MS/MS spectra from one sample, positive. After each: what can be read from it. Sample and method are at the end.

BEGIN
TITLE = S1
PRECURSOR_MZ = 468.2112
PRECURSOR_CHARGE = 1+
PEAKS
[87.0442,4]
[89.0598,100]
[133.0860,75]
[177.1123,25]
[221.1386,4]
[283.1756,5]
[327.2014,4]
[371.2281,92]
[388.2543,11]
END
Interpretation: Tentatively O=S(=O)(O)OCCOCCOCCOCCOCCOCCOCCOCCO (C16H34O12S, [M+NH4]+). (p = 0.66). tR 3.0 min.
Assigned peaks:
- 87.0442 = C4H7O2+
- 89.0598 = C4H9O2+
- 177.1123 = C8H17O4+
- 221.1386 = C10H21O5+
- 283.1756 = C12H27O7+
- 371.2281 = C16H35O9+
Chance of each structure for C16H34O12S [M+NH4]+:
- O=S(=O)(O)OCCOCCOCCOCCOCCOCCOCCOCCO: 0.66
- not listed: 0.34

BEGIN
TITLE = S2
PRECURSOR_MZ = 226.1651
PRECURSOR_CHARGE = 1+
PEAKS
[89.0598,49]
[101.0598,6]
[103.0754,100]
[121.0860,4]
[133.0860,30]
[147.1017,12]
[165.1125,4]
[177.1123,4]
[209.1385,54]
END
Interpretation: [M+NH4]+ of C9H20O5, probably COCCOCCOCCOCCO. Class: Organooxygen compounds. (p = 0.80). tR 2.7 min.
Assigned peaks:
- 89.0598 = C4H9O2+
- 101.0598 = C5H9O2+
- 103.0754 = C5H11O2+ (*CCOCCOC)
- 147.1017 = C7H15O3+ (*CCOCCOCCOC)
- 165.1125 = C7H17O4+
- 209.1385 = C9H21O5+
Chance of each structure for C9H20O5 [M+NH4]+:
- COCCOCCOCCOCCO: 0.80
- not listed: 0.20

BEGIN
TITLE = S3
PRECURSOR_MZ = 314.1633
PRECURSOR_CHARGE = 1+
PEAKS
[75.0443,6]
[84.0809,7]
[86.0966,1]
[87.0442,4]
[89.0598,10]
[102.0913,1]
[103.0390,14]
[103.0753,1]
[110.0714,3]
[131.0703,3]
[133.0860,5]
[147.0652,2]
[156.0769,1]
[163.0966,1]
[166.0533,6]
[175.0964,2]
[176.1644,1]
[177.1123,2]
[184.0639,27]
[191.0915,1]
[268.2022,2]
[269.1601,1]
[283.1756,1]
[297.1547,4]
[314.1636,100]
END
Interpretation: Ion formula probably C12H28NO6S+. (p = 0.82). tR 2.8 min.
Assigned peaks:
- 75.0443 = C3H7O2+
- 84.0809 = C5H10N+
- 86.0966 = C5H12N+
- 87.0442 = C4H7O2+
- 89.0598 = C4H9O2+
- 102.0913 = C5H12NO+
- 103.0390 = C4H7O3+
- 131.0703 = C6H11O3+
- 147.0652 = C6H11O4+
- 163.0966 = C7H15O4+
- 166.0533 = C5H12NO3S+
- 175.0964 = C8H15O4+
- 176.1644 = C9H22NO2+
- 177.1123 = C8H17O4+
- 184.0639 = C5H14NO4S+
- 314.1636 = precursor

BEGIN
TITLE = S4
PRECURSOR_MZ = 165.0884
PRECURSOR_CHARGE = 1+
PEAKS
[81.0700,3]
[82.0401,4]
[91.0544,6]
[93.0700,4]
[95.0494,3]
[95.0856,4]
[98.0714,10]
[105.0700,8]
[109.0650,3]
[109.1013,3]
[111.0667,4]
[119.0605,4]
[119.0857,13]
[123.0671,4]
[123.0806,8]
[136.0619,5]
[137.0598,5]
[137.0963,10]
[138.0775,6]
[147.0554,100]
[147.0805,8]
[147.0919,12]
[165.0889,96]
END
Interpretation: Low-mass fragments fit 138.0775 C5H8N5+, 136.0619 C5H6N5+, 123.0806 C8H11O+, 98.0714 C4H8N3+, 91.0544 C7H7+. No formula scored well. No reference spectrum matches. tR 3.0 min.

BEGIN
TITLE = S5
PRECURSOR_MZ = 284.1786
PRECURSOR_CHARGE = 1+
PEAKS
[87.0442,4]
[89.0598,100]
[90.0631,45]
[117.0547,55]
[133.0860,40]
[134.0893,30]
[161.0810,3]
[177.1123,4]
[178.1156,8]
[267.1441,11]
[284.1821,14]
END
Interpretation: Tentatively Hexaethylene glycol, OCCOCCOCCOCCOCCOCCO (C12H26O7, [M+H]+). The selected precursor is its M+1 isotope peak. (p = 0.51). tR 2.8 min.

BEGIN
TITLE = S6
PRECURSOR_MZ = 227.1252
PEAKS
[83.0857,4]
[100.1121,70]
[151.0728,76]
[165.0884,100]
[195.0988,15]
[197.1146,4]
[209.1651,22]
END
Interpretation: Precursor loses CH4O to 195.0988. No formula scored well. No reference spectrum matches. tR 2.9 min.

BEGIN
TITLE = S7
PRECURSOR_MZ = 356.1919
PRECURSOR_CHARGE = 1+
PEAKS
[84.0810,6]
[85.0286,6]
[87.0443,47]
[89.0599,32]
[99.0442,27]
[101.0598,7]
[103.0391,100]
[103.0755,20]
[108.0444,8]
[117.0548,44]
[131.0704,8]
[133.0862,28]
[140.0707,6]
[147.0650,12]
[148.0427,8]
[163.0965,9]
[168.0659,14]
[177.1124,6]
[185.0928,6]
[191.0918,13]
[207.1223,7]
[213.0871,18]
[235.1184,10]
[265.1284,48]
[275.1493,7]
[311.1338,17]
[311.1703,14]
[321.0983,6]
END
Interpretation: Ion formula probably C14H30NO9+. (p = 0.56). tR 3.1 min.
Assigned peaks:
- 85.0286 = C4H5O2+
- 87.0443 = C4H7O2+
- 89.0599 = C4H9O2+
- 99.0442 = C5H7O2+
- 101.0598 = C5H9O2+
- 103.0391 = C4H7O3+
- 103.0755 = C5H11O2+
- 117.0548 = C5H9O3+
- 131.0704 = C6H11O3+
- 147.0650 = C6H11O4+
- 163.0965 = C7H15O4+
- 168.0659 = C8H10NO3+
- 177.1124 = C8H17O4+
- 191.0918 = C8H15O5+
- 207.1223 = C9H19O5+
- 235.1184 = C10H19O6+
- 265.1284 = C11H21O7+
- 275.1493 = C13H23O6+
- 311.1338 = C12H23O9+
- 311.1703 = C13H27O8+

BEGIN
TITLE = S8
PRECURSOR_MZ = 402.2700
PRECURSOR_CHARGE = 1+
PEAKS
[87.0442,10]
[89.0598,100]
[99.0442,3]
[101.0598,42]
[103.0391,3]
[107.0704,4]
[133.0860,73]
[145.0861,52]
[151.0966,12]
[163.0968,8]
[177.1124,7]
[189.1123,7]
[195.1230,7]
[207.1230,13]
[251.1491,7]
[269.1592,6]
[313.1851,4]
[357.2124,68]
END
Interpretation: Ion C17H40NO9+, likely [M+NH4]+ of C17H36O9; structure open. (p = 0.89). tR 3.0 min.
Assigned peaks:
- 87.0442 = C4H7O2+
- 89.0598 = C4H9O2+
- 101.0598 = C5H9O2+
- 107.0704 = C4H11O3+
- 145.0861 = C7H13O3+
- 151.0966 = C6H15O4+
- 163.0968 = C7H15O4+
- 177.1124 = C8H17O4+
- 189.1123 = C9H17O4+
- 195.1230 = C8H19O5+
- 207.1230 = C9H19O5+
- 269.1592 = C11H25O7+
- 357.2124 = C15H33O9+

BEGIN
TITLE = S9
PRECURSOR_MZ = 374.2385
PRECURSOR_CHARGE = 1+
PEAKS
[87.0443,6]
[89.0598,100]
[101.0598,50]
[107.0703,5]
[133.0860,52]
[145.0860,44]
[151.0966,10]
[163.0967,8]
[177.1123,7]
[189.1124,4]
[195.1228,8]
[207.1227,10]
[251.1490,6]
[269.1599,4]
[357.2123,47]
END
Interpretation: Tentatively 1,3-bis[2-[2-(2-hydroxyethoxy)ethoxy]ethoxy]propan-2-ol, OCCOCCOCCOCC(O)COCCOCCOCCO or a related isomer (C15H32O9, [M+NH4]+). (p = 0.50). tR 2.9 min.
Assigned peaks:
- 87.0443 = C4H7O2+
- 89.0598 = C4H9O2+
- 101.0598 = C5H9O2+
- 107.0703 = C4H11O3+
- 145.0860 = C7H13O3+
- 151.0966 = C6H15O4+
- 163.0967 = C7H15O4+
- 177.1123 = C8H17O4+
- 195.1228 = C8H19O5+
- 269.1599 = C11H25O7+
- 357.2123 = C15H33O9+
Chance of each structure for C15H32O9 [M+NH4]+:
- 1,3-bis[2-[2-(2-hydroxyethoxy)ethoxy]ethoxy]propan-2-ol, OCCOCCOCCOCC(O)COCCOCCOCCO: 0.32
- OCCOCCOCC(COCCOCCO)OCCOCCO: 0.07
- OCCOCCOCCOCCOCCOCCOCC(O)CO: 0.04
- not listed: 0.57

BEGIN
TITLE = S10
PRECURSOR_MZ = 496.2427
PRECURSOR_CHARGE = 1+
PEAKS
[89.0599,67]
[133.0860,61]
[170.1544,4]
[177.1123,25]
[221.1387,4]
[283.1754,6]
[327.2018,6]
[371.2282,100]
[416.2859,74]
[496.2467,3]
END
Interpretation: Precursor loses SO3 to 416.2859. Low-mass fragments fit 89.0599 C4H9O2+. No formula scored well. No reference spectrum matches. tR 3.2 min.

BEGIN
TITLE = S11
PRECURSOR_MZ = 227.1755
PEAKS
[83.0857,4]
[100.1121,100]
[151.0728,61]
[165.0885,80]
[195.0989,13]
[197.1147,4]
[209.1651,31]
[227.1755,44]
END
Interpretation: Ion formula probably C12H23N2O2+. This scan alone may not settle the call. tR 2.9 min.

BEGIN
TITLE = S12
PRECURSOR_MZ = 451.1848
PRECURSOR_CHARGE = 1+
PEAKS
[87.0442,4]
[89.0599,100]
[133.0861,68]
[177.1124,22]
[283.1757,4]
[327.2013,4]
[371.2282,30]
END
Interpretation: Tentatively O=S(=O)(O)OCCOCCOCCOCCOCCOCCOCCOCCO (C16H34O12S, [M+H]+). (p = 0.52). tR 3.1 min.
Assigned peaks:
- 89.0599 = C4H9O2+
- 177.1124 = C8H17O4+
- 283.1757 = C12H27O7+
- 371.2282 = C16H35O9+
Chance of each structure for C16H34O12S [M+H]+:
- O=S(=O)(O)OCCOCCOCCOCCOCCOCCOCCOCCO: 0.52
- not listed: 0.48

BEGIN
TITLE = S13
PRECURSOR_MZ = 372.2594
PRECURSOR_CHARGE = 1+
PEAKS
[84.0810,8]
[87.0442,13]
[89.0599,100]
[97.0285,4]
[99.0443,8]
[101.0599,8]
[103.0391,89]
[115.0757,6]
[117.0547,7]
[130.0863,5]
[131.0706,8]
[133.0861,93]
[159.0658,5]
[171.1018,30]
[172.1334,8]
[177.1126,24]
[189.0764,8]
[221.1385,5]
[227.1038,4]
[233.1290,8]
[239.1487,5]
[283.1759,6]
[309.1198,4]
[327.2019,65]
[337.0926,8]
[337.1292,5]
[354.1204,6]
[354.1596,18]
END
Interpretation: Ion formula probably C16H38NO8+. (p = 0.59). tR 2.8 min.
Assigned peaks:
- 87.0442 = C4H7O2+
- 89.0599 = C4H9O2+
- 97.0285 = C5H5O2+
- 99.0443 = C5H7O2+
- 101.0599 = C5H9O2+
- 103.0391 = C4H7O3+
- 115.0757 = C6H11O2+
- 117.0547 = C5H9O3+
- 131.0706 = C6H11O3+
- 159.0658 = C7H11O4+
- 171.1018 = C9H15O3+
- 172.1334 = C9H18NO2+
- 177.1126 = C8H17O4+
- 189.0764 = C8H13O5+
- 239.1487 = C10H23O6+
- 283.1759 = C12H27O7+
- 327.2019 = C14H31O8+

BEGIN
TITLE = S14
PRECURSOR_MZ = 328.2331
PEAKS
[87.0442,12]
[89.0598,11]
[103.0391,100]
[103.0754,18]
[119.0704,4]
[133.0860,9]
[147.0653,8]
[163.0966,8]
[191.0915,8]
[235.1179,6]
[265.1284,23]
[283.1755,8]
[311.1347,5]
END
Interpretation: Ion C14H34NO7+, likely [M+NH4]+ of C14H30O7; structure open. (p = 0.84). tR 3.0 min.
Assigned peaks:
- 87.0442 = C4H7O2+
- 89.0598 = C4H9O2+
- 103.0391 = C4H7O3+
- 103.0754 = C5H11O2+
- 147.0653 = C6H11O4+
- 163.0966 = C7H15O4+
- 283.1755 = C12H27O7+

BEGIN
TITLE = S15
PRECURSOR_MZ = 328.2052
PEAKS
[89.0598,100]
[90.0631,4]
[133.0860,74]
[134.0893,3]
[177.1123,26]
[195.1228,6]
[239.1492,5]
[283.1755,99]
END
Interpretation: heptaethylene glycol, OCCOCCOCCOCCOCCOCCOCCO; C14H30O8, [M+H]+. No standard was run. Class: Organooxygen compounds. The selected precursor is its M+1 isotope peak. (p = 0.92). tR 2.8 min.

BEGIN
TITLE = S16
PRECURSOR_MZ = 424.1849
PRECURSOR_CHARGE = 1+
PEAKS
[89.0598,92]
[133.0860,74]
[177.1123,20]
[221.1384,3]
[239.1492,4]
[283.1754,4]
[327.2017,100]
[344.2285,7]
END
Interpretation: Tentatively O=S(=O)(O)OCCOCCOCCOCCOCCOCCOCCO (C14H30O11S, [M+NH4]+). (p = 0.69). tR 2.7 min.
Assigned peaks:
- 89.0598 = C4H9O2+
- 177.1123 = C8H17O4+
- 239.1492 = C10H23O6+
- 327.2017 = C14H31O8+
Chance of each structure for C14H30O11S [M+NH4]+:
- O=S(=O)(O)OCCOCCOCCOCCOCCOCCOCCO: 0.69
- not listed: 0.31

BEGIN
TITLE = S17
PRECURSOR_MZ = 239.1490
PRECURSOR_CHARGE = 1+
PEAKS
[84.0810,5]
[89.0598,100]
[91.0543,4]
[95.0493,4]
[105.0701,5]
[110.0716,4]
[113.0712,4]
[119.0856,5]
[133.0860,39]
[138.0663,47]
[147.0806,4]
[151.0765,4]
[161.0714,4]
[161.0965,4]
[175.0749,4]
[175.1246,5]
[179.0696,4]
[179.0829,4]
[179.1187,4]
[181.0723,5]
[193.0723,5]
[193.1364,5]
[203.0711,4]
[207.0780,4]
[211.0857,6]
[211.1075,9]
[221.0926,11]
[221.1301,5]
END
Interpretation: Tentatively pentaethylene glycol, OCCOCCOCCOCCOCCO or a related isomer (C10H22O6, [M+H]+). (p = 0.57). tR 2.9 min.
Assigned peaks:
- 89.0598 = C4H9O2+
- 91.0543 = C7H7+
- 105.0701 = C8H9+
- 119.0856 = C9H11+
Chance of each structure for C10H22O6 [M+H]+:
- pentaethylene glycol, OCCOCCOCCOCCOCCO: 0.43
- not listed: 0.57

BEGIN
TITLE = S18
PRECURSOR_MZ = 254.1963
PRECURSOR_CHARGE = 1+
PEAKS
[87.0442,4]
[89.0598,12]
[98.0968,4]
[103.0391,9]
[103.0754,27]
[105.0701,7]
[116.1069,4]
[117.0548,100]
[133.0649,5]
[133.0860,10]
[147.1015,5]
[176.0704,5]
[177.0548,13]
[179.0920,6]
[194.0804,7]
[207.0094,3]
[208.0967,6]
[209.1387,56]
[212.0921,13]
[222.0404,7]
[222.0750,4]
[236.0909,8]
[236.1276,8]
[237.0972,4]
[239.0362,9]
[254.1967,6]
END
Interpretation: Ion formula probably C11H28NO5+. (p = 0.59). tR 2.8 min.
Assigned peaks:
- 89.0598 = C4H9O2+
- 103.0391 = C4H7O3+
- 103.0754 = C5H11O2+
- 105.0701 = C8H9+
- 117.0548 = C5H9O3+
- 209.1387 = C9H21O5+
- 254.1967 = precursor

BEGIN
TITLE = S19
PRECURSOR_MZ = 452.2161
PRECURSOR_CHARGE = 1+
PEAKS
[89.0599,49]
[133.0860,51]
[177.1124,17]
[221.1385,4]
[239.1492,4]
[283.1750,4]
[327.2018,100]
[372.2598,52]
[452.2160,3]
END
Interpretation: Precursor loses SO3 to 372.2598. Low-mass fragments fit 89.0599 C4H9O2+. No formula scored well. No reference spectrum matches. tR 2.9 min.

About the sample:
Source given for the study: environmental samples
Acquired on: Q Exactive
Study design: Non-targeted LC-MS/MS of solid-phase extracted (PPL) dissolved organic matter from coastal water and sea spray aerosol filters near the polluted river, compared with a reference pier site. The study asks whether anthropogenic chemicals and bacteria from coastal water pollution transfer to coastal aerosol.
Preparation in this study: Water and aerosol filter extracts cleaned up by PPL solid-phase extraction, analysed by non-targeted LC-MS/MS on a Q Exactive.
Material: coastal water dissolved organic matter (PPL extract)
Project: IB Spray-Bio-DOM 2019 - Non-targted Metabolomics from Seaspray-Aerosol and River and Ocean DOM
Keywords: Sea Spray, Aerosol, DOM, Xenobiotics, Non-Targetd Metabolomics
